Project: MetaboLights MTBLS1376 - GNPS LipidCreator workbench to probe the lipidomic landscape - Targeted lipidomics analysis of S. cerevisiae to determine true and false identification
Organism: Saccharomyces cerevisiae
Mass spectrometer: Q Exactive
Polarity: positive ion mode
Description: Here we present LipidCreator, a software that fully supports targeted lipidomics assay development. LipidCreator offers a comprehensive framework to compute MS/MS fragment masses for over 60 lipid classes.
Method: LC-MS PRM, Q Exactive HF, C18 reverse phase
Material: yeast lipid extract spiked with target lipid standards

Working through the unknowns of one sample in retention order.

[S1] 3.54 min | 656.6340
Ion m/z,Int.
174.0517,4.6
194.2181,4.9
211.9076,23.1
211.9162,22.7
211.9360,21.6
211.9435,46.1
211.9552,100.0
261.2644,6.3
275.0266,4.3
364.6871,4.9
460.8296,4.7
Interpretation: Likely inorganic or metal-containing ion.

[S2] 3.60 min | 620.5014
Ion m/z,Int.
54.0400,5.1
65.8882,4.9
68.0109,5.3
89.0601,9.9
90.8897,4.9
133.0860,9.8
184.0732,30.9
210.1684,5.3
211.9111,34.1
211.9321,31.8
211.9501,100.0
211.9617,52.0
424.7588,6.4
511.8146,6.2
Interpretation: Ion formula probably C34H71NO6P+. A better scan would help confirm this. Much of the strong signal is not assigned to this ion.

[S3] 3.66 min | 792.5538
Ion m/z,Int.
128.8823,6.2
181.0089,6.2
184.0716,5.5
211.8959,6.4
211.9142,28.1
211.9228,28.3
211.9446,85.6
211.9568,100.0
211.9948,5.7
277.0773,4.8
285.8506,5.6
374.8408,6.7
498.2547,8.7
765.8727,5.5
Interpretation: Ion formula probably C45H79NO8P+. Much of the strong signal is not assigned to this ion.

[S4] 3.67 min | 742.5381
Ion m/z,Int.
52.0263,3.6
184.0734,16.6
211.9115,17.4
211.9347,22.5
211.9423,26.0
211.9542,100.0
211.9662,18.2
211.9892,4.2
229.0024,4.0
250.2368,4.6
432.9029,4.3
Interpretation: Ion formula probably C41H77NO8P+. A better scan would help confirm this. Much of the strong signal is not assigned to this ion.

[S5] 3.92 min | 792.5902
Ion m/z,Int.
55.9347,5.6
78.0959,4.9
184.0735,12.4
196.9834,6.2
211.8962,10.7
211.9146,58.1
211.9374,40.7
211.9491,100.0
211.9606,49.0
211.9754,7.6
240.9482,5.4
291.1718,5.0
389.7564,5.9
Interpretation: Ion formula probably C46H83NO7P+. A better scan would help confirm this. Much of the strong signal is not assigned to this ion.

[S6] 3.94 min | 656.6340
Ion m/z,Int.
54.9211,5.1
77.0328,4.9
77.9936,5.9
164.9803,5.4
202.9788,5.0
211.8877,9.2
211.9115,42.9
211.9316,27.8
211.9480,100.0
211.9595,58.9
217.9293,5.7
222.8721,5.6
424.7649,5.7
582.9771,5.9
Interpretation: Likely inorganic or metal-containing ion.

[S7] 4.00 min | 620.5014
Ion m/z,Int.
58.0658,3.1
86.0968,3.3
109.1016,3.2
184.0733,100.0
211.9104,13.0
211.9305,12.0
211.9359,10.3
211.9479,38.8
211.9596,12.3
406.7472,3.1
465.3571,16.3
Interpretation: Ion formula probably C34H71NO6P+.

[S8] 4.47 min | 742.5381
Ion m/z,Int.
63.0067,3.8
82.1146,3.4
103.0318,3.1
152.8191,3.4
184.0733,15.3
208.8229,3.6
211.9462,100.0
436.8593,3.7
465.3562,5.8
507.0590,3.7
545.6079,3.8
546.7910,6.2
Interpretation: Ion formula probably C41H77NO8P+. Much of the strong signal is not assigned to this ion.

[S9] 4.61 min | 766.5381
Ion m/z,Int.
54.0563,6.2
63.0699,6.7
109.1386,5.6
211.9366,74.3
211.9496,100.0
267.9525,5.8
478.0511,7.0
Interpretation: Ion formula probably C43H77NO8P+. Much of the strong signal is not assigned to this ion.

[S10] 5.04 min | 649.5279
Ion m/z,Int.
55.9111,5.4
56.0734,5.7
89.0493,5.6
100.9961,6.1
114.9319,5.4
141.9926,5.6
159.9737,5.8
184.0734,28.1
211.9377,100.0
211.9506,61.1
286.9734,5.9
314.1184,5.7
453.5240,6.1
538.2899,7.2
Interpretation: Ion formula probably C35H74N2O6P+. Much of the strong signal is not assigned to this ion.

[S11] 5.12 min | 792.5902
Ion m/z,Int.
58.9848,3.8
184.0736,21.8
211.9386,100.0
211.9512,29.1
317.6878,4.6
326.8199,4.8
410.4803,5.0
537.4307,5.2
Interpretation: Ion formula probably C46H83NO7P+. Much of the strong signal is not assigned to this ion.

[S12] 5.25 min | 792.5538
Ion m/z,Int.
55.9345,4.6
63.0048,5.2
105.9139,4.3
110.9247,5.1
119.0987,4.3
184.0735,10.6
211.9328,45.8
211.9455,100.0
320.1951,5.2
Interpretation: Ion formula probably C45H79NO8P+. A better scan would help confirm this. Much of the strong signal is not assigned to this ion.

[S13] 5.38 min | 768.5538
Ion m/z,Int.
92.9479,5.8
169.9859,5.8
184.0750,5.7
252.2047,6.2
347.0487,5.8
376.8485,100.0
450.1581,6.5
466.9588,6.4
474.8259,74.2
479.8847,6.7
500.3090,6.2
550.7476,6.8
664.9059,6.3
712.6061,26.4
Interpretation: Ion formula probably C43H79NO8P+. Much of the strong signal is not assigned to this ion.

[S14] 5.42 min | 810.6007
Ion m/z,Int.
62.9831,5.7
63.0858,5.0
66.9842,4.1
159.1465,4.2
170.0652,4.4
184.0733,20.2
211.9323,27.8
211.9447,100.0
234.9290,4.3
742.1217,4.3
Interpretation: The ion is C46H85NO8P+. A better scan would help confirm this. Much of the strong signal is not assigned to this ion.

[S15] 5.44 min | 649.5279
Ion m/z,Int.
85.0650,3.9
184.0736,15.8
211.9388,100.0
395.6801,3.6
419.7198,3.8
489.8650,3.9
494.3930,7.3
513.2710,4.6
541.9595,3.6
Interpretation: Ion formula probably C35H74N2O6P+. Much of the strong signal is not assigned to this ion.
